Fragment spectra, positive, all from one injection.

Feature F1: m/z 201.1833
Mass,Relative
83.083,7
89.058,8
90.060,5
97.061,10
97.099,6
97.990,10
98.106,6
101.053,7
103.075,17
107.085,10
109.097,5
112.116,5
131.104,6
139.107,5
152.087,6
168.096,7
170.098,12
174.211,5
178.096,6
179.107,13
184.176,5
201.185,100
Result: Ion formula C12H25O2+; adduct and structure open. This scan alone may not settle the call. Elutes at 386 s.

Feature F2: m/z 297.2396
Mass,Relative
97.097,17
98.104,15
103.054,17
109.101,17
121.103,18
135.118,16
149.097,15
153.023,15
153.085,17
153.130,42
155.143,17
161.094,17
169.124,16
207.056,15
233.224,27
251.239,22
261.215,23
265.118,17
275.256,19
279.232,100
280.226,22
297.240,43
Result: Best ion formula, uncertain: C18H33O3+. Some main peaks are unassigned, so the spectrum may be mixed. Elutes at 394 s.

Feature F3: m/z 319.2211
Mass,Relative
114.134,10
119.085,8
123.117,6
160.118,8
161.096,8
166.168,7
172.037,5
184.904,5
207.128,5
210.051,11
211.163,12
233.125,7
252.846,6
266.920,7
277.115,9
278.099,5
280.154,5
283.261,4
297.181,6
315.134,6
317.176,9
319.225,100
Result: Best ion formula, uncertain: C18H32NaO3+. This ion alone may not settle the call. Elutes at 396 s.

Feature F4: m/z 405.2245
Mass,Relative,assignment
95.080,5,
129.043,4,
137.103,6,
153.050,5,
177.123,6,
189.051,4,
208.077,4,
209.135,4,
271.173,5,
282.126,5,
288.172,6,
291.183,5,
325.271,100,C18H38NaO3+
325.348,6,
326.276,19,
327.268,4,
336.656,5,
351.190,5,
367.159,5,
368.338,5,
392.255,4,
403.381,5,
Result: Ion C18H38NaO6S+, likely [M+Na]+ of C18H38O6S; structure open. This ion alone may not settle the call. Elutes at 400 s.

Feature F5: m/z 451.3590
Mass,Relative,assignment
87.042,5,
89.058,28,
90.062,7,
111.115,10,C8H15+
133.085,58,
169.194,6,C12H25+
177.112,29,
195.121,7,C8H19O5+
210.152,5,
239.149,9,C10H23O6+
257.248,9,C16H33O2+
258.250,6,
283.174,26,C12H27O7+
284.174,6,
301.267,12,
369.298,18,C22H41O4+
370.300,15,
371.292,9,
385.299,6,C22H41O5+
407.336,8,C22H47O6+
449.268,7,
451.361,100,precursor
Result: Best ion formula, uncertain: C24H51O7+. Elutes at 402 s.
Chance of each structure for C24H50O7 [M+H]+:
- Hexaethylene glycol monododecyl ether, CCCCCCCCCCCCOCCOCCOCCOCCOCCOCCO 0.38
- CCCCCCCCCCCCC(O)COCCOCCOCCOCCOCCO 0.03
- something else 0.59

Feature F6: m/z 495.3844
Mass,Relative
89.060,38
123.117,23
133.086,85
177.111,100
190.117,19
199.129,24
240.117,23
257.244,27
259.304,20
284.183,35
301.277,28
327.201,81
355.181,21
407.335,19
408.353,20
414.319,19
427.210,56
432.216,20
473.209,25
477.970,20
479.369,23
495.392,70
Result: Best ion formula, uncertain: C26H55O8+. Elutes at 403 s.

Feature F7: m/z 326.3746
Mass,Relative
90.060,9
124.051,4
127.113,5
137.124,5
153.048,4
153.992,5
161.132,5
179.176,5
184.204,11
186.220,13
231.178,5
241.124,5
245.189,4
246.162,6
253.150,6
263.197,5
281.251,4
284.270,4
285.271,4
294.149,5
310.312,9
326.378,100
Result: Best ion formula, uncertain: C22H48N+. This scan alone may not settle the call. Elutes at 403 s.

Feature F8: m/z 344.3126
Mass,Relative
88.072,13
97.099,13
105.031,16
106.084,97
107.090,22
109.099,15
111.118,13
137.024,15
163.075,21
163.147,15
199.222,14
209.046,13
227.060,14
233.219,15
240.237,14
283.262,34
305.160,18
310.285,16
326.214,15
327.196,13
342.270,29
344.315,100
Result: Best ion formula, uncertain: C20H42NO3+. This scan alone may not settle the call. Elutes at 403 s.

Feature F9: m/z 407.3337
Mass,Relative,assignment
85.104,15,
89.059,47,
99.116,12,C7H15+
128.026,14,
131.070,15,C6H11O3+
133.085,100,
134.087,13,
169.191,17,
177.111,26,
178.117,25,
213.224,18,
227.201,13,
236.204,12,
239.150,76,C10H23O6+
245.223,14,
247.081,13,
257.247,35,C16H33O2+
301.278,22,
341.269,31,C20H37O4+
342.264,14,
364.315,16,
407.337,71,precursor
Result: [M+H]+ of C22H46O6; a weak lead is Laureth-5, CCCCCCCCCCCCOCCOCCOCCOCCOCCO or something close to it. Likely class: Organooxygen compounds. Elutes at 405 s.
Chance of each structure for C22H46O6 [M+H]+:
- Laureth-5, CCCCCCCCCCCCOCCOCCOCCOCCOCCO 0.43
- CCCCCCC(C)CCCCOCCOCCOCCOCCOCCO 0.05
- CCCCCCCC(C)CCCOCCOCCOCCOCCOCCO 0.04
- CCCCCCCCC(C)CCOCCOCCOCCOCCOCCO 0.04
- CCCCCCCCCC(C)COCCOCCOCCOCCOCCO 0.04
- something else 0.40

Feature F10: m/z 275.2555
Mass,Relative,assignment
74.895,4,
85.100,19,C6H13+
86.102,9,
87.044,9,C4H7O2+
89.060,35,
97.099,8,C7H13+
99.116,10,C7H15+
100.123,12,
107.070,100,C4H11O3+
107.101,10,
108.073,11,
113.129,12,
127.148,9,C9H19+
160.118,11,
169.189,11,
179.115,4,
214.245,11,
229.999,8,
265.251,8,
275.259,22,precursor
Result: Best ion formula, uncertain: C16H35O3+. Elutes at 407 s.
Chance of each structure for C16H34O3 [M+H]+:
- 2-(2-dodecoxyethoxy)ethanol, CCCCCCCCCCCCOCCOCCO 0.36
- something else 0.64

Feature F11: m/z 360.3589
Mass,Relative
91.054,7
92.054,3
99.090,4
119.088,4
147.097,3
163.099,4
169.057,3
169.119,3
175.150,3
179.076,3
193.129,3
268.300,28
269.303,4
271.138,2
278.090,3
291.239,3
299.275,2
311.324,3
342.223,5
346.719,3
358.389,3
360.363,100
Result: [M]+ of C25H46N; a weak lead is Cetalkonium, CCCCCCCCCCCCCCCC[N+](C)(C)Cc1ccccc1 or something close to it. Elutes at 417 s.

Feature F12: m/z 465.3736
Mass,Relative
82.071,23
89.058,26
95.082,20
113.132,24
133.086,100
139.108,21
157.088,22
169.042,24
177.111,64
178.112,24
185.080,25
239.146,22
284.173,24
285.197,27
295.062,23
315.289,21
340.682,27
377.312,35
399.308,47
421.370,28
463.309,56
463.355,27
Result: Ion formula C25H53O7+; adduct and structure open. This scan alone may not settle the call. Some main peaks are unassigned, so the spectrum may be mixed. Elutes at 428 s.

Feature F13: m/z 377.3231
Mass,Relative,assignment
85.102,14,C6H13+
89.059,59,
97.119,6,
107.066,10,
108.067,6,
111.118,12,C8H15+
113.100,8,
116.070,8,
117.093,6,C6H13O2+
127.148,10,C9H19+
133.085,34,
139.109,7,
151.096,6,C6H15O4+
167.017,7,
177.111,25,
177.846,6,
183.205,6,
195.123,100,C8H19O5+
335.200,6,
357.278,6,
375.267,7,
377.324,84,precursor
Result: Best ion formula, uncertain: C21H45O5+. This scan alone may not settle the call. Elutes at 429 s.
Chance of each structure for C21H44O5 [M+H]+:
- 2-[2-[2-(2-tridecoxyethoxy)ethoxy]ethoxy]ethanol, CCCCCCCCCCCCCOCCOCCOCCOCCO 0.23
- 1-[2-[2-[2-(2-pentoxyethoxy)ethoxy]ethoxy]ethoxy]octane, CCCCCCCCOCCOCCOCCOCCOCCCCC 0.04
- 1-[2-[2-[2-(2-hexoxyethoxy)ethoxy]ethoxy]ethoxy]heptane, CCCCCCCOCCOCCOCCOCCOCCCCCC 0.04
- 2-[2-[2-(2-tridecan-5-yloxyethoxy)ethoxy]ethoxy]ethanol, CCCCCCCCC(CCCC)OCCOCCOCCOCCO 0.04
- 2-[2-[2-(2-tridecan-7-yloxyethoxy)ethoxy]ethoxy]ethanol, CCCCCCC(CCCCCC)OCCOCCOCCOCCO 0.03
- something else 0.62

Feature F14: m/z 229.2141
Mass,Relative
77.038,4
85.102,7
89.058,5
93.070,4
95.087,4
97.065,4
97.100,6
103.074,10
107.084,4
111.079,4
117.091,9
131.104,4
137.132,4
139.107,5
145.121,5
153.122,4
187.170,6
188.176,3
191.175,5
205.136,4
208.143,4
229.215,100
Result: Best ion formula, uncertain: C14H29O2+. Elutes at 430 s.

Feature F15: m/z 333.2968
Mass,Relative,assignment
89.058,62,
90.064,11,
95.088,18,
127.149,12,C9H19+
133.084,22,
150.960,8,
151.095,100,C6H15O4+
152.100,20,
152.138,13,
158.841,9,
211.212,9,
212.220,11,
227.060,9,
267.164,11,
285.163,8,
286.704,10,
292.142,8,
304.190,10,
314.265,10,
315.261,11,
319.235,9,
333.297,16,precursor
Result: Best ion formula, uncertain: C19H41O4+. Elutes at 431 s.
Chance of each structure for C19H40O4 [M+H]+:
- 2-[2-(2-tridecoxyethoxy)ethoxy]ethanol, CCCCCCCCCCCCCOCCOCCOCCO 0.41
- something else 0.59

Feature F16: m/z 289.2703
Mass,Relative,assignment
85.105,27,
89.058,27,
99.116,21,C7H15+
106.086,9,
107.069,100,C4H11O3+
108.076,16,
109.036,9,
111.113,11,
125.081,11,
139.145,8,
141.164,9,C10H21+
170.124,11,
183.209,20,C13H27+
184.201,8,
227.225,12,
247.188,9,
247.231,9,
267.164,9,
274.164,11,
275.200,13,
276.198,9,
289.273,16,precursor
Result: Ion C17H37O3+, likely [M+H]+ of C17H36O3; structure open. This scan alone may not settle the call. Elutes at 432 s.

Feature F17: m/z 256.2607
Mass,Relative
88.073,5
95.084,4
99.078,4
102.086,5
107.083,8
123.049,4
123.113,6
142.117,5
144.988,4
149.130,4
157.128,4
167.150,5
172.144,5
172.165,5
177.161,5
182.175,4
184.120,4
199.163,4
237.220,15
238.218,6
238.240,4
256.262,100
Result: Best ion formula, uncertain: C16H34NO+. This scan alone may not settle the call. Elutes at 437 s.

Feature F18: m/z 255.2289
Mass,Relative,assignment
81.070,30,C6H9+
95.086,37,C7H11+
97.066,31,C6H9O+
97.099,46,C7H13+
109.101,50,C8H13+
111.118,58,C8H15+
121.101,53,C9H13+
123.114,31,
135.117,59,C10H15+
143.107,59,C8H15O2+
149.133,46,
153.124,79,
163.145,40,
167.143,31,C11H19O+
171.132,32,
181.156,48,C12H21O+
190.007,31,
200.167,34,
219.213,65,C16H27+
237.222,100,C16H29O+
238.223,48,
255.229,62,precursor
Result: Tentatively the lipid FA 16:1 (C16H30O2, [M+H]+). This scan alone may not settle the call. Elutes at 440 s.

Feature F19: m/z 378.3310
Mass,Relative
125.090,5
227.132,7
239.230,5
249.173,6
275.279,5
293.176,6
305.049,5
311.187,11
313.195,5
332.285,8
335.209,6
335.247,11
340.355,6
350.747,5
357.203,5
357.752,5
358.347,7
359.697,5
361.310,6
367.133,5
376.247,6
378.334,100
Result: Best ion formula, uncertain: C22H45NNaO2+. This ion alone may not settle the call. Elutes at 441 s.

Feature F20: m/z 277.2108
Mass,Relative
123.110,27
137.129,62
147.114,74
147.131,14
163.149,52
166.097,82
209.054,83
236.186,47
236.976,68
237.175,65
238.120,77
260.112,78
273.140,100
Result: Ion formula C16H30NaO2+; adduct and structure open. This ion alone may not settle the call. Elutes at 443 s.

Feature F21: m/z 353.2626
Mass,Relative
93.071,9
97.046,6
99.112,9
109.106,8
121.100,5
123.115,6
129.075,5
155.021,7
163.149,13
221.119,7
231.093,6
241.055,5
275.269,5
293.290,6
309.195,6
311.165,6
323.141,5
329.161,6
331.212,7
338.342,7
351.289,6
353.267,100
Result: Best ion formula, uncertain: C19H38NaO4+. This ion alone may not settle the call. Elutes at 443 s.

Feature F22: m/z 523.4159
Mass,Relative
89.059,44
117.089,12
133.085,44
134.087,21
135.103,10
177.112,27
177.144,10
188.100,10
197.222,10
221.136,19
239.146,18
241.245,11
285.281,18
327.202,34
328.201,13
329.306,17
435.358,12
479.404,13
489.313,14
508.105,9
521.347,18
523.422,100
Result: Best ion formula, uncertain: C28H59O8+. Elutes at 445 s.

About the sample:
Species: Homo sapiens
Mass spectrometer: maXis
Study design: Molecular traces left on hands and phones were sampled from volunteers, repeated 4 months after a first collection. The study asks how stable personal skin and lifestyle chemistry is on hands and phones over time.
Extract: ethanol-water (1:1)
Time: 4 months after first collection (Time2)
Material: hand skin swab
Method: maXis Impact, ESI positive
Study: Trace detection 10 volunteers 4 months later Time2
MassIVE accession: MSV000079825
